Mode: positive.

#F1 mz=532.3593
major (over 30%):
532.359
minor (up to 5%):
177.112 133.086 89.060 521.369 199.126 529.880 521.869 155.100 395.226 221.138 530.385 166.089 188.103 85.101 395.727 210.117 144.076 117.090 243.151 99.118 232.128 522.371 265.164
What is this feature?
Fragments with one fitting formula: 133.086 C6H13O3+, 89.060 C4H9O2+, 85.101 C6H13+. Formula: undetermined. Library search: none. Retention time: 8.1 min.

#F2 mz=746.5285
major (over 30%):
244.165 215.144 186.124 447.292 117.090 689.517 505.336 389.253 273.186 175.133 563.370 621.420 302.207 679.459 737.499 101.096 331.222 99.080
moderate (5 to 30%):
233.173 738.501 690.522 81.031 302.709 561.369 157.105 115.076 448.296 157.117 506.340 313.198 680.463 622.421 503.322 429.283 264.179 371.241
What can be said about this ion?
Fragments with one fitting formula: 115.076 C6H11O2+, 101.096 C6H13O+. Formula: undetermined. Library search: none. Retention time: 8.1 min.

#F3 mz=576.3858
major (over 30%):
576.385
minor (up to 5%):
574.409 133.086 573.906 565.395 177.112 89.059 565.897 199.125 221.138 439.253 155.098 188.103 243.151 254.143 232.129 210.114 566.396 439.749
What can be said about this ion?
Fragments with one fitting formula: 133.086 C6H13O3+, 89.059 C4H9O2+. Formula: undetermined. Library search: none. Retention time: 8.0 min.

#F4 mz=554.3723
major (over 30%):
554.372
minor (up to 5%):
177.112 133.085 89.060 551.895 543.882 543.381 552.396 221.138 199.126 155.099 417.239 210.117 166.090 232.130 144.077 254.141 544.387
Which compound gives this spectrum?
Fragments with one fitting formula: 144.077 C5H10N3O2+, 133.085 C6H13O3+, 89.060 C4H9O2+. Formula: undetermined. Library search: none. Retention time: 8.1 min.

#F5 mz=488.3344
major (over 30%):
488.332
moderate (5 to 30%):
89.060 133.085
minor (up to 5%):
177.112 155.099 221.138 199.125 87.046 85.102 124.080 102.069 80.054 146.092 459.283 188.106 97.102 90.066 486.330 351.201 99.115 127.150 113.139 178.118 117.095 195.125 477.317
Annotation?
Fragments with one fitting formula: 146.092 C5H12N3O2+, 89.060 C4H9O2+, 85.102 C6H13+. Formula: undetermined. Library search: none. Retention time: 8.1 min.

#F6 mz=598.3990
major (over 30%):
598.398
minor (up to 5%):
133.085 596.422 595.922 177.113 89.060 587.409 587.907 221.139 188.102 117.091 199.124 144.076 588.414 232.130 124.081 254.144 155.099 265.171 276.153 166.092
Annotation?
Fragments with one fitting formula: 144.076 C5H10N3O2+, 117.091 C6H13O2+, 89.060 C4H9O2+. Formula: undetermined. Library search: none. Retention time: 8.0 min.

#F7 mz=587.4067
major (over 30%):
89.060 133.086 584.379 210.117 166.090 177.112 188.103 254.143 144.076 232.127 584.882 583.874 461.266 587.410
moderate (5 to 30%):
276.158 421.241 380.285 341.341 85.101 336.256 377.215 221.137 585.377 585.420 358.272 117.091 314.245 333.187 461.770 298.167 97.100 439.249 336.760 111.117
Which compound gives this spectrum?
Fragments with one fitting formula: 144.076 C5H10N3O2+, 133.086 C6H13O3+, 117.091 C6H13O2+, 111.117 C8H15+, 89.060 C4H9O2+, 85.101 C6H13+. Formula: undetermined. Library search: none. Retention time: 8.0 min.

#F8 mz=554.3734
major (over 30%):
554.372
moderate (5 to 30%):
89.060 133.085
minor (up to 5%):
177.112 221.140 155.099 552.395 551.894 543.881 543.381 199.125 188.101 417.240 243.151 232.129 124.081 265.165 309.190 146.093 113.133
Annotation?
Fragments with one fitting formula: 113.133 C8H17+, 89.060 C4H9O2+. Formula: undetermined. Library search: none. Retention time: 8.0 min.

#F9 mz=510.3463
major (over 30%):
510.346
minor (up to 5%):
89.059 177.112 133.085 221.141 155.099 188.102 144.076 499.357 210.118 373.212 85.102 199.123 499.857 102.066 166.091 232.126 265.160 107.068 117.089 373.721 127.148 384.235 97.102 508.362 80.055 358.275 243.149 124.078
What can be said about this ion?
Ion formula probably C25H54NO5P2+. This scan alone may not settle the call. Retention time: 8.1 min.

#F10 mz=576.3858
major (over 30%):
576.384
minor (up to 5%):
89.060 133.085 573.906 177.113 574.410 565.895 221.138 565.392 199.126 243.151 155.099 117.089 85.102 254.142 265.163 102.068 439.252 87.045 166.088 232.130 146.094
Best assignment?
Fragments with one fitting formula: 89.060 C4H9O2+, 85.102 C6H13+. Formula: undetermined. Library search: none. Retention time: 8.0 min.

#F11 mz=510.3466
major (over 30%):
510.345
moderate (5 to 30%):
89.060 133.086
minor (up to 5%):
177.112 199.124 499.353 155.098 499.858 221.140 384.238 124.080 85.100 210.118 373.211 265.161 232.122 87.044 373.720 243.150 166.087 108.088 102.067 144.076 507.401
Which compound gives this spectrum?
Ion formula probably C25H54NO5P2+. This scan alone may not settle the call. Retention time: 8.1 min.

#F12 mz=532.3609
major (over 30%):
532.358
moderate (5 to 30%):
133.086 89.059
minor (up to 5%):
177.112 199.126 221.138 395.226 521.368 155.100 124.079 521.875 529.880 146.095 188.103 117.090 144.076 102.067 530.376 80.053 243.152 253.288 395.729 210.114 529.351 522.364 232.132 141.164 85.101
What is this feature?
Fragments with one fitting formula: 144.076 C5H10N3O2+, 141.164 C10H21+, 133.086 C6H13O3+, 89.059 C4H9O2+, 85.101 C6H13+. Formula: undetermined. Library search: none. Retention time: 8.1 min.

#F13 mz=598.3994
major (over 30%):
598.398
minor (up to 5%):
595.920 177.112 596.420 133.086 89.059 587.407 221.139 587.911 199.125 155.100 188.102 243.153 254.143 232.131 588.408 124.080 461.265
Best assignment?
Fragments with one fitting formula: 133.086 C6H13O3+, 89.059 C4H9O2+. Formula: undetermined. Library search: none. Retention time: 8.0 min.

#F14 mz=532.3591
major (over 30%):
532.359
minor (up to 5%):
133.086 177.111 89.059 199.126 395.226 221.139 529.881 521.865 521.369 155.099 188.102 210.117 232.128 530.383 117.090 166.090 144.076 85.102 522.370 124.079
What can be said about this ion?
Fragments with one fitting formula: 144.076 C5H10N3O2+, 133.086 C6H13O3+, 89.059 C4H9O2+. Tentative formulas, best first: C26H50N3O8+ (score 0.09, explains 52%). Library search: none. Retention time: 8.1 min.

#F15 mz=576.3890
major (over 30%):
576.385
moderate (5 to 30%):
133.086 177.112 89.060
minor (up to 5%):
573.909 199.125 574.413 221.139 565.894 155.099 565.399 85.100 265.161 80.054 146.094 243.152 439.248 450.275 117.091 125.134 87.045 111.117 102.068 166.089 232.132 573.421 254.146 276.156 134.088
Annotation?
Fragments with one fitting formula: 133.086 C6H13O3+, 117.091 C6H13O2+, 111.117 C8H15+, 89.060 C4H9O2+, 85.100 C6H13+. Formula: undetermined. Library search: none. Retention time: 8.0 min.
